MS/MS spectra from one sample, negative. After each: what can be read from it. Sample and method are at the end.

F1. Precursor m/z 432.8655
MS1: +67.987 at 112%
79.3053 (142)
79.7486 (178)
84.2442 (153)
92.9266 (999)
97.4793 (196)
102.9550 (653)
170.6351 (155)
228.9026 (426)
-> Likely inorganic or metal-containing ion. Confidence 0.80. RT = 17.0 min Collision energy 25.

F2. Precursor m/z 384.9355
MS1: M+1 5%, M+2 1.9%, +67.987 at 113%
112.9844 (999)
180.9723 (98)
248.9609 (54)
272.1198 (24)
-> Reads as salt cluster ion (C6O6F9Na2-). Confidence 0.96. RT = 16.8 min Collision energy 25.

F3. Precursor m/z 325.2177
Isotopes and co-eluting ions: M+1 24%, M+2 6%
149.0965 (64) C10H13O-
163.1123 (74) C11H15O-
274.8572 (24)
325.2175 (999) C22H29O2- (precursor)
-> Ion C22H29O2-, likely [M-H]- of C22H30O2; structure open. Confidence 0.79. RT = 17.0 min Collision energy 25.

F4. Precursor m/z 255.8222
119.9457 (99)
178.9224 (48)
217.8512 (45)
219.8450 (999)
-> Likely inorganic or metal-containing ion. Confidence 0.80. RT = 17.0 min Collision energy 25.

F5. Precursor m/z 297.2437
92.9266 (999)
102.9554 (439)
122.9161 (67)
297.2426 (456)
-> Composition C18H33O3-; not identified further. Some main peaks are unassigned, so the spectrum may be mixed. The spectrum may be mixed. RT = 16.9 min Collision energy 25.

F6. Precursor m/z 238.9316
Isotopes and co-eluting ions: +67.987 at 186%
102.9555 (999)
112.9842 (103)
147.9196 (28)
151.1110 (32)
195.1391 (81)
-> Likely inorganic or metal-containing ion. A better scan would help confirm this. Confidence 0.78. RT = 16.9 min Collision energy 25.

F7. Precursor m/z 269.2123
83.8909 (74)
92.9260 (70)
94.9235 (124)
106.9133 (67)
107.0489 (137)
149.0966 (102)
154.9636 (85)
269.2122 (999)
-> Best ion formula, uncertain: C16H29O3-. A better scan would help confirm this. The spectrum may be mixed. RT = 17.0 min Collision energy 25.

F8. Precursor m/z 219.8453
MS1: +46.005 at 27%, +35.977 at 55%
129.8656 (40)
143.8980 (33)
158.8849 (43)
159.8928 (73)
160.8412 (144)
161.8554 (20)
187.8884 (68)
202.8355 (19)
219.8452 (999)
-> Likely inorganic or metal-containing ion. Confidence 0.80. RT = 16.9 min Collision energy 25.

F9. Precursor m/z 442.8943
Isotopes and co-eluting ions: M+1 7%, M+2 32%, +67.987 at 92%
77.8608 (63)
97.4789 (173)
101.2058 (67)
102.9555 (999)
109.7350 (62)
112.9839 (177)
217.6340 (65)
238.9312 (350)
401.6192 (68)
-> Likely inorganic or metal-containing ion. Confidence 0.80. RT = 16.9 min Collision energy 25.

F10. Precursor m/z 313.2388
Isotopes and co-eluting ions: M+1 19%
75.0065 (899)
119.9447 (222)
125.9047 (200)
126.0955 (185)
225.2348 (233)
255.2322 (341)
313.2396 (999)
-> Best ion formula, uncertain: C18H33O4-. Some main peaks are unassigned, so the spectrum may be mixed. RT = 16.8 min Collision energy 25.

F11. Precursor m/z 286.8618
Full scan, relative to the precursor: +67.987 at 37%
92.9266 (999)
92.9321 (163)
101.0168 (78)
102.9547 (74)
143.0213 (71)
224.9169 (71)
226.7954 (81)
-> Likely inorganic or metal-containing ion. Confidence 0.65. RT = 16.9 min Collision energy 25.

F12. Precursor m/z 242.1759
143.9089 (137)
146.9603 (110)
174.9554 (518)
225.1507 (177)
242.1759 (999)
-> Best ion formula, uncertain: C13H24NO3-. The call may need more than this one scan. RT = 16.9 min Collision energy 25.

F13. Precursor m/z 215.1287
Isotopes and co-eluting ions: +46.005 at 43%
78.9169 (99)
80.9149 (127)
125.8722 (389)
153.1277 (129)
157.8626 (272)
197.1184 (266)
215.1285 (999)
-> Ion C11H19O4-, likely [M-H]- of C11H20O4; structure open. RT = 17.0 min Collision energy 25.

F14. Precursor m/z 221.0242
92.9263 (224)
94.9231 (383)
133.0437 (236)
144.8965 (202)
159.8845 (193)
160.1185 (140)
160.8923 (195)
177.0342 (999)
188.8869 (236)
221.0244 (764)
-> Likely inorganic or metal-containing ion. Confidence 0.80. The spectrum may be mixed. RT = 16.8 min Collision energy 25.

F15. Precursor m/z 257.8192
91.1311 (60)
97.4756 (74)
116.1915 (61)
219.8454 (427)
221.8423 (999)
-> Likely inorganic or metal-containing ion. Confidence 0.80. RT = 17.0 min Collision energy 25.

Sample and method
Sample origin: Homo sapiens
Mass spectrometer: Thermo Q Exactive Orbitrap
Run details: blank or medium control
Study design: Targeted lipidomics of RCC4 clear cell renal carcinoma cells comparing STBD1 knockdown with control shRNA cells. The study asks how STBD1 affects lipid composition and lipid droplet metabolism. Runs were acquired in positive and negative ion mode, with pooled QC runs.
Run details: genotype: control shRNA (shNC); material: renal cancer cells; medium: DMEM with 10% fetal bovine serum; extract: methanol-chloroform lipid extraction; strain: RCC4; method: negative ion mode
Project: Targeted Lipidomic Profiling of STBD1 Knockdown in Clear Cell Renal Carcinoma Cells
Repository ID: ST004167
